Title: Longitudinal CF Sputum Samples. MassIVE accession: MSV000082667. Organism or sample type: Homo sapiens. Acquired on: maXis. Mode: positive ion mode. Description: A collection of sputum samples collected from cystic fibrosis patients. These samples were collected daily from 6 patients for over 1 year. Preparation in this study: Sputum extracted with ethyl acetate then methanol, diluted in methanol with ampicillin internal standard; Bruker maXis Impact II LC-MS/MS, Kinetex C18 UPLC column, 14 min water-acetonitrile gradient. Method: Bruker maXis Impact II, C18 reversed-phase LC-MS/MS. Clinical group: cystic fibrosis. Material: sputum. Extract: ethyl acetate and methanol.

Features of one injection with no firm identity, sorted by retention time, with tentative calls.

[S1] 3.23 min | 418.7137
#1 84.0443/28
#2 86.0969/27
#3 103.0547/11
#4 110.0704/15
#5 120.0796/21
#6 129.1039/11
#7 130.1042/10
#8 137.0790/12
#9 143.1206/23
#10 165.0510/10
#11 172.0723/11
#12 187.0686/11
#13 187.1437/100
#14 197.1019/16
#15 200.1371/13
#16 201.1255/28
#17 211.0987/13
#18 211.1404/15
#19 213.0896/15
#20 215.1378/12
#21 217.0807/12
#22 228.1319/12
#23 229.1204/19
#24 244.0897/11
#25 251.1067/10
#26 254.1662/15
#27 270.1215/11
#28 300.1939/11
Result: Fragments with one fitting formula: 110.0704 C5H8N3+, 103.0547 C8H7+, 86.0969 C5H12N+, 84.0443 C4H6NO+.

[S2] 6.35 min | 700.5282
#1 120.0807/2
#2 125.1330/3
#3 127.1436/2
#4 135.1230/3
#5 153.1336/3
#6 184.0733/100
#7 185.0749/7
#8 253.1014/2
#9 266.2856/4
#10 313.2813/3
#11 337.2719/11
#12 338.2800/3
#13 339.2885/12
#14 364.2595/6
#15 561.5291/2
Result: Ion formula probably C39H75NO7P+. Class: Glycerophospholipids.
Peak formulas, by exact mass: 337.2719 C21H37O3+; 339.2885 C21H39O3+; 364.2595 C18H39NO4P+

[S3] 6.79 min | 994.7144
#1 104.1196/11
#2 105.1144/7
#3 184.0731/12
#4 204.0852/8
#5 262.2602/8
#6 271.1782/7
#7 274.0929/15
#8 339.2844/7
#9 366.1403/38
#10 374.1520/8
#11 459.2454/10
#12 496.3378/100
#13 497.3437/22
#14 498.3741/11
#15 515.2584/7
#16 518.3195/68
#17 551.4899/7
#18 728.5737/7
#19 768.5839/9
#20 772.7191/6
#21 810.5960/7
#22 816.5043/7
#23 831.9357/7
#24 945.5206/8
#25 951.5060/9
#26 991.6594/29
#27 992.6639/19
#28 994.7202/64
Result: Probably Hex2Cer 42:2;O2, C54H101NO13, as [M+Na]+. This ion alone may not settle the call.
Peak formulas, by exact mass: 274.0929 C11H16NO7+; 339.2844 C19H40NaO3+; 366.1403 C14H24NO10+; 768.5839 C40H82NO12+; 772.7191 C50H94NO4+; 810.5960 C42H84NO13+ (C12H17Na lost); 994.7202 C54H101NNaO13+ (precursor)

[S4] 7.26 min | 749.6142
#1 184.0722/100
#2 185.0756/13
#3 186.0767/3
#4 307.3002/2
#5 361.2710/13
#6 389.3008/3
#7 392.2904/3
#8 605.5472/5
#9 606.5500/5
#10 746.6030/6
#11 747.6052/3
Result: Formula candidates: C41H86N2O7P+ (score 0.22, explains 84%).

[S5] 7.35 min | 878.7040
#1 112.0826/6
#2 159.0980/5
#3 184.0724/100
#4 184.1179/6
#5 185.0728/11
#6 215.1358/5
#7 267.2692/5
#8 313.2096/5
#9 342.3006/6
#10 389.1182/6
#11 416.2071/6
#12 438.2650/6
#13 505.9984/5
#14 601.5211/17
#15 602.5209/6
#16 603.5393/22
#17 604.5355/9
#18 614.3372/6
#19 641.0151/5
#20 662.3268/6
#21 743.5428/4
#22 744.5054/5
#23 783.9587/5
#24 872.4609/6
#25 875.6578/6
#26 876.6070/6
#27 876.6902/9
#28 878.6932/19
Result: Ion C52H97NO7P+, likely [M+H]+ of C52H96NO7P; structure open. This scan alone may not settle the call.
Peak formulas, by exact mass: 267.2692 C18H35O+; 342.3006 C20H40NO3+; 438.2650 C27H36NO4+; 601.5211 C39H69O4+; 878.6932 C52H97NO7P+ (precursor)

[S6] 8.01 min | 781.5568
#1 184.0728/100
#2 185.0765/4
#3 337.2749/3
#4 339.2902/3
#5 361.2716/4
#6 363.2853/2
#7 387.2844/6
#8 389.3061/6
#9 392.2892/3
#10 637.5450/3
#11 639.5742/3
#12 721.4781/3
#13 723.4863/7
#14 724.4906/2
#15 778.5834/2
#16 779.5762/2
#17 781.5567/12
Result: Probably PC 36:5, C44H78NO8P, as [M+H]+. What was isolated is the M+1 isotope of that ion.

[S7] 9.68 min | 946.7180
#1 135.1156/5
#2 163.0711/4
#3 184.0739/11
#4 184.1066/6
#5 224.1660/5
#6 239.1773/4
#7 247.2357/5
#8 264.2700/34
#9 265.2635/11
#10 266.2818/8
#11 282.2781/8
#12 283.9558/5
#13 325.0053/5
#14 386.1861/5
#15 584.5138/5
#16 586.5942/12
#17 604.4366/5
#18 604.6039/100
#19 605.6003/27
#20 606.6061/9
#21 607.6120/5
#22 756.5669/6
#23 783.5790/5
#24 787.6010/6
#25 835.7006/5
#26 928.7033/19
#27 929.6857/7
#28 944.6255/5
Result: Probably Hex2Cer 40:1;O2, C52H99NO13, as [M+H]+.
Peak formulas, by exact mass: 135.1156 C10H15+; 239.1773 C18H23+; 266.2818 C18H36N+; 282.2781 C18H36NO+; 586.5942 C40H76NO+; 604.4366 C32H62NO9+; 604.6039 C40H78NO2+; 783.5790 C41H83O13+ (C11H17N lost); 835.7006 C51H95O8+ (CH5NO5 lost); 928.7033 C52H98NO12+ (H2O lost); 929.6857 C52H97O13+ (NH3 lost)

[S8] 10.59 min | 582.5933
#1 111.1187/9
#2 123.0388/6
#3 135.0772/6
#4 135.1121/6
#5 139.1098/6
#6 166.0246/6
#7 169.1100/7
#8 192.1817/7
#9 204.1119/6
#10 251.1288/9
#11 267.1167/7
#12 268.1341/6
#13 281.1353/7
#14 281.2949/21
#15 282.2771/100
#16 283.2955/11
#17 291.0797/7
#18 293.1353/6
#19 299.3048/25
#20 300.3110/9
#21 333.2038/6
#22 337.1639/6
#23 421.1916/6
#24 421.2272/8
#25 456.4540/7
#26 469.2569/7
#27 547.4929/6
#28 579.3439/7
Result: Ion formula probably C36H76N3O2+. This ion alone may not settle the call.
Peak formulas, by exact mass: 135.1121 C5H15N2O2+; 281.2949 C18H37N2+; 282.2771 C18H36NO+; 299.3048 C18H39N2O+; 456.4540 C27H58N3O2+ (C9H18 lost)
